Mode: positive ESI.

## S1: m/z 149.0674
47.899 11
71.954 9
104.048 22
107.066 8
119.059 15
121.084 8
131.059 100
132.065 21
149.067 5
Ion C8H9N2O+, likely [M+H]+ of C8H8N2O; structure open. Retention time: 0.6 min.
Fragment ions: 119.059 = C7H7N2+ (loss of CH2O); 131.059 = C8H7N2+ (loss of H2O)
Possible structures for C8H8N2O [M+H]+ (probability): 1H-benzimidazol-2-ylmethanol, OCc1nc2ccccc2[nH]1, p=0.24; none of these, p=0.76

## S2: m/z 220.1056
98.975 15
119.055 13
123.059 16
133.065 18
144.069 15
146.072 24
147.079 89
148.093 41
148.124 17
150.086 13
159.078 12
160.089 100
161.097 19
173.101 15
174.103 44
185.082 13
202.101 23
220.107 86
Best ion formula, uncertain: C11H14N3O2+. Retention time: 0.6 min.

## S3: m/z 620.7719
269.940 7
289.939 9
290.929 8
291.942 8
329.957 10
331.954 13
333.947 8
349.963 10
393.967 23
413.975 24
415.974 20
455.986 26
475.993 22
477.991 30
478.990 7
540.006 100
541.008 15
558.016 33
Reads as inorganic or metal-containing ion. Retention time: 0.9 min.

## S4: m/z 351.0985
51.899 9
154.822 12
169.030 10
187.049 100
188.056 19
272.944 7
Ranked ion formulas (unconfirmed): C16H19N2O5S+ 0.15. Retention time: 1.3 min.

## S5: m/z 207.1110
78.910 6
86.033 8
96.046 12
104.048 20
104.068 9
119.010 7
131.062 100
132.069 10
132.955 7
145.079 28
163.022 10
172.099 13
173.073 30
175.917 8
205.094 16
Ion C11H15N2O2+, likely [M+H]+ of C11H14N2O2; structure open. Retention time: 1.5 min.
Fragment ions: 96.046 = C5H6NO+; 104.048 = C7H6N+; 131.062 = C8H7N2+ (loss of C3H8O2); 173.073 = C10H9N2O+ (loss of CH6O)
Possible structures for C11H14N2O2 [M+H]+ (probability): 2-(2-methoxyethoxymethyl)-1H-benzimidazole, COCCOCc1nc2ccccc2[nH]1, p=0.11; none of these, p=0.89

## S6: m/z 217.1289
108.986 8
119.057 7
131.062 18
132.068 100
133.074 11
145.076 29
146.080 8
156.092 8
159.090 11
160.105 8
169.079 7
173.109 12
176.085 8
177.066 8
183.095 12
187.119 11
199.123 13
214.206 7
Losses from the precursor: CH2O to 187.119. Retention time: 1.8 min.

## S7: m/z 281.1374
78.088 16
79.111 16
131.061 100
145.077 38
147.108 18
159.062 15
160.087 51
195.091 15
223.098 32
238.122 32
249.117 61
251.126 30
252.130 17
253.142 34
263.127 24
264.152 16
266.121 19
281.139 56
Losses from the precursor: H2O to 263.127, CO to 253.142, CH2O to 251.126. Retention time: 2.6 min.

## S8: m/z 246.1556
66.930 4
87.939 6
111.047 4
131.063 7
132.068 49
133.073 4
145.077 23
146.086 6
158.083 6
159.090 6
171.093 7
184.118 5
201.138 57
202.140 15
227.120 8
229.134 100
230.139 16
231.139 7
Best ion formula, uncertain: C14H20N3O+. Retention time: 2.6 min.
Fragment ions: 145.077 = C9H9N2+; 171.093 = C11H11N2+ (loss of C3H9NO); 201.138 = C13H17N2+ (loss of CH3NO); 229.134 = C14H17N2O+ (loss of NH3)
Possible structures for C14H19N3O [M+H]+ (probability): NC(=O)CCCCCCc1nc2ccccc2[nH]1 (in silico), p=0.15; none of these, p=0.85

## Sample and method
MS platform: impact
Sample metadata: method: injection 20 uL; material: sea surface water; extract: C18 solid-phase filter
Data set: CAICE CARB C18 Aerosol Headspace Samples Maxis Impact LCMS Runs
Tags: CAICE
